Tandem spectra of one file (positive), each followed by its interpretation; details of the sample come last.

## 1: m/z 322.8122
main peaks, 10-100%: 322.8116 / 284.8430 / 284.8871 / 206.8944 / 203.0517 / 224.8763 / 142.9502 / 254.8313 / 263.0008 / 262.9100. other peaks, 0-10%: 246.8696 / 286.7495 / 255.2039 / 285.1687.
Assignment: Likely inorganic or metal-containing ion. Confidence 0.65. Retention 76 s.

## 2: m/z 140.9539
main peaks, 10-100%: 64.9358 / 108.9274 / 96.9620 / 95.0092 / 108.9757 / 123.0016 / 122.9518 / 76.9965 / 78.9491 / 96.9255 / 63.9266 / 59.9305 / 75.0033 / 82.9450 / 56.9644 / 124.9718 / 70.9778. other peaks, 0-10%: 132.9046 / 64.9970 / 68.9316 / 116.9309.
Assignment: Likely inorganic or metal-containing ion. Confidence 0.80. Retention 61 s.

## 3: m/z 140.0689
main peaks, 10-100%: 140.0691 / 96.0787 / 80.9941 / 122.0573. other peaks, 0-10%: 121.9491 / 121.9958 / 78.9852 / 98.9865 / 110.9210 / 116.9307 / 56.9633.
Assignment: Ion formula probably C5H11NNaO2+. Confidence 0.67. Retention 35 s.
Assigned peaks: 80.9941 C2H2NaO2+ | 96.0787 C4H11NNa+ | 122.0573 C5H9NNaO+ | 140.0691 C5H11NNaO2+ (precursor)
Ranked candidates for C5H11NO2 [M+Na]+: Diethylcarbamic acid, CCN(CC)C(=O)O 19% | not listed 81%

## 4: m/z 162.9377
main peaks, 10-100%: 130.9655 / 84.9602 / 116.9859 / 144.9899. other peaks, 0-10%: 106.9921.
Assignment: Likely inorganic or metal-containing ion. Confidence 0.80. Retention 62 s.

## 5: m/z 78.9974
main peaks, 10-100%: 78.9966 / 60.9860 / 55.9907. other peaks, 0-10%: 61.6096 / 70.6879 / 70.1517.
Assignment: Likely inorganic or metal-containing ion. This scan alone may not settle the call. Confidence 0.78. Retention 33 s.

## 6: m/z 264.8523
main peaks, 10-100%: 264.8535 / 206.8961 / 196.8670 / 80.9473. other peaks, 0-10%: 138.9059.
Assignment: Likely inorganic or metal-containing ion. Confidence 0.80. Retention 75 s.

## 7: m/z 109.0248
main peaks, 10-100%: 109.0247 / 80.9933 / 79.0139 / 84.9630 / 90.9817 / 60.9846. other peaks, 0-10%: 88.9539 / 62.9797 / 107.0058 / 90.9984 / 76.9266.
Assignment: Neutral losses: C2H4 to 80.9933, CH2O to 79.0139. No confident formula. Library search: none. Retention 55 s.

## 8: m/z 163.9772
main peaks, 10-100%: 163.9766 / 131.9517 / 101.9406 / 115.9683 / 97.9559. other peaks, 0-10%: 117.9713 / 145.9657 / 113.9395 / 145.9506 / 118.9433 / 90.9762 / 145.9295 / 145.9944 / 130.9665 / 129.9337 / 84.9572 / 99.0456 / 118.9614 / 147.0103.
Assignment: Likely inorganic or metal-containing ion. Confidence 0.80. Retention 50 s.

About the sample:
Source: Mus musculus
Mass spectrometer: 6545 Q-TOF LC/MS
Study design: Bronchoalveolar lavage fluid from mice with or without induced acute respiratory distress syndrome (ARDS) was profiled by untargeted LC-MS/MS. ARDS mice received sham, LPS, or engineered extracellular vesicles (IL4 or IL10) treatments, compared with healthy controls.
Preparation in this study: BALF extracted with chloroform-methanol-water (1:3:1); Agilent 6545 Q-TOF, Poroshell 120 SB-C18 reversed-phase column, positive ESI mode, MS1 threshold 1E4, MS2 1E3.
Material: bronchoalveolar lavage fluid
Latitude and longitude as deposited: 40.00 N, 83.02 W
Extract: chloroform-methanol-water (1:3:1)
Treatment: ARDS, LPS
Health: ARDS
Study: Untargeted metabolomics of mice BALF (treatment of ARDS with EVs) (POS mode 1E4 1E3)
